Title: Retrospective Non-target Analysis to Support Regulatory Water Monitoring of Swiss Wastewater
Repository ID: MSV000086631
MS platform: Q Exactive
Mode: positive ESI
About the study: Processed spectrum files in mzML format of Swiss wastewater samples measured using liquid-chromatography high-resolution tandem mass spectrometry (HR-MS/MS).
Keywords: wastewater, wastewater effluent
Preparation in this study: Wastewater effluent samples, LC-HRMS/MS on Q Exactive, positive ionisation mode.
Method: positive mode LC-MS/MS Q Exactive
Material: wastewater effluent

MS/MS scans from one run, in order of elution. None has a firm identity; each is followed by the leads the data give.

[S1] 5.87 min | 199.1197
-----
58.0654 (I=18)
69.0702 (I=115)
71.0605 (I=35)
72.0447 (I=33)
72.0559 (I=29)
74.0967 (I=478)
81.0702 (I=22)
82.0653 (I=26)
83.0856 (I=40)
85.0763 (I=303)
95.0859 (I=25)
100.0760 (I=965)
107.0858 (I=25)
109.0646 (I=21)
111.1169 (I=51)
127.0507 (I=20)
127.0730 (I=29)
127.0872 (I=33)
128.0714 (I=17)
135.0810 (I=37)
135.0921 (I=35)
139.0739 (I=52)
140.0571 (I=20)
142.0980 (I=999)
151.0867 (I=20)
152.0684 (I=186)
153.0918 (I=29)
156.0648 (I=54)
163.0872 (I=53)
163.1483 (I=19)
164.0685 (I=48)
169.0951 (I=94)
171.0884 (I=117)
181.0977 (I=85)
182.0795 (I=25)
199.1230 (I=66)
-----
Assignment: Ion C8H15N4O2+, likely [M+H]+ of C8H14N4O2; structure open.
Peak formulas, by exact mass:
171.0884 C6H11N4O2+
142.0980 C6H12N3O+
100.0760 C5H10NO+
85.0763 C4H9N2+
74.0967 C4H12N+
69.0702 C5H9+

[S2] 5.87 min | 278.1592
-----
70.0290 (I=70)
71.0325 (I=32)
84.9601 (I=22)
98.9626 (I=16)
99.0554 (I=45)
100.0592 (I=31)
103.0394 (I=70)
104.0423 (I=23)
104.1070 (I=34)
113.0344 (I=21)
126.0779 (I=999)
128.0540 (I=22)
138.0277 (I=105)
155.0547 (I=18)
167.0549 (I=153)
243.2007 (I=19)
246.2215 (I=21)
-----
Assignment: Low-mass fragments fit 103.0394 C4H7O3+, 70.0290 C3H4NO+.

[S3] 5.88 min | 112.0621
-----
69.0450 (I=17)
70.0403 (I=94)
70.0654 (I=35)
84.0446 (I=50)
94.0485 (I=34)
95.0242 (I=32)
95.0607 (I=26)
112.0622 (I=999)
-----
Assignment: [M+H]+ of C3H5N5; best candidate, uncertain: 1,3,5-Triazine-2,4-diamine, Nc1ncnc(N)n1.

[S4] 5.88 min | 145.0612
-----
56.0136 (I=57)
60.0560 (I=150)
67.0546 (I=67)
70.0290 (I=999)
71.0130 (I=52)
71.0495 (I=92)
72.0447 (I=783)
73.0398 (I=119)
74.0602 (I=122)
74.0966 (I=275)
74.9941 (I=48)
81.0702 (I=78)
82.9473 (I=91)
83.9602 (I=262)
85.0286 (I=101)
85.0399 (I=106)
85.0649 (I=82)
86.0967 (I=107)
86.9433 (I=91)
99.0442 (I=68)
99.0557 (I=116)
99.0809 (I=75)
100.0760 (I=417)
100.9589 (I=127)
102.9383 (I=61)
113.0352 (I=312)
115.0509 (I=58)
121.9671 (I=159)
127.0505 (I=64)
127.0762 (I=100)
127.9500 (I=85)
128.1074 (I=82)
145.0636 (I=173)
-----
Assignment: Ion C5H9N2O3+, likely [M+H]+ of C5H8N2O3; structure open.
Peak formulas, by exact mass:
127.0505 C5H7N2O2+
115.0509 C4H7N2O2+
113.0352 C4H5N2O2+
99.0557 C4H7N2O+
85.0399 C3H5N2O+
85.0286 C4H5O2+
74.0602 C3H8NO+
73.0398 C2H5N2O+
72.0447 C3H6NO+
71.0495 C4H7O+
71.0130 C3H3O2+
70.0290 C3H4NO+
56.0136 C2H2NO+

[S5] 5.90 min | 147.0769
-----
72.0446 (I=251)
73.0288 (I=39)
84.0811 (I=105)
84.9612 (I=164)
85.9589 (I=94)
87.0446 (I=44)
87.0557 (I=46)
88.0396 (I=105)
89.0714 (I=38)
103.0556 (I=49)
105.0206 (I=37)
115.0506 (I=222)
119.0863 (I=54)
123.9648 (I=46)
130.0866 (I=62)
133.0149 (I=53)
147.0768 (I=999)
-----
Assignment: Ion C5H11N2O3+, likely [M+H]+ of C5H10N2O3; structure open.
Peak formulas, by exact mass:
147.0768 C5H11N2O3+ precursor
115.0506 C4H7N2O2+
89.0714 C3H9N2O+
88.0396 C3H6NO2+
87.0557 C3H7N2O+
87.0446 C4H7O2+
73.0288 C3H5O2+
72.0446 C3H6NO+
Structure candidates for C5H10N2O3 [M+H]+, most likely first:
Glutamine, NC(=O)CCC(N)C(=O)O: 8%
4,5-dimethoxyimidazolidin-2-one, COC1NC(=O)NC1OC: 6%
beta-Ala-Gly, NCCC(=O)NCC(=O)O: 3%
not listed: 83%

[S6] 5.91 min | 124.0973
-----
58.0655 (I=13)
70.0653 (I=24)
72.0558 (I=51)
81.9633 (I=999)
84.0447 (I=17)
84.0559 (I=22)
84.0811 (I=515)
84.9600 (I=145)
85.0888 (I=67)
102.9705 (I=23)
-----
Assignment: Unassigned.

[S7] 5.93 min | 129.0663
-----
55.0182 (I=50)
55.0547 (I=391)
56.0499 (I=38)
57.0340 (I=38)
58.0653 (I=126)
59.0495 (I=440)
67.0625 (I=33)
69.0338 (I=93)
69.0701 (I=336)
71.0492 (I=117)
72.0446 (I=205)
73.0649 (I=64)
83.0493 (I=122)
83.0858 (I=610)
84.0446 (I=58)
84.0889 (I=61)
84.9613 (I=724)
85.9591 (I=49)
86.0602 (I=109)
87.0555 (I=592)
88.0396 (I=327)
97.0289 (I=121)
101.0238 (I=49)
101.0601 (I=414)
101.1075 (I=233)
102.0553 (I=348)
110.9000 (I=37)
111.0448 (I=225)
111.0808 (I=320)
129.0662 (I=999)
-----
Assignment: The ion is C5H9N2O2+.

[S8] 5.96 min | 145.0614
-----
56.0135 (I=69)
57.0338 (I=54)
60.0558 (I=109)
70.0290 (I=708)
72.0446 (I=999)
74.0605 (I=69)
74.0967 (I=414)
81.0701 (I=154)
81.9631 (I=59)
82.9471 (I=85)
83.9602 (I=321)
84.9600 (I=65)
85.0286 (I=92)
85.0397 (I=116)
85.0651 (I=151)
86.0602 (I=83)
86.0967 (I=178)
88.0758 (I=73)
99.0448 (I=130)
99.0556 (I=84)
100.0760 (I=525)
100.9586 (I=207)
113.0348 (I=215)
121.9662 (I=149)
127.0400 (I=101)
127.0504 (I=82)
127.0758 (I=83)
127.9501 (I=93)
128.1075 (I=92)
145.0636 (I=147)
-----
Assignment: Ion C5H9N2O3+, likely [M+H]+ of C5H8N2O3; structure open.
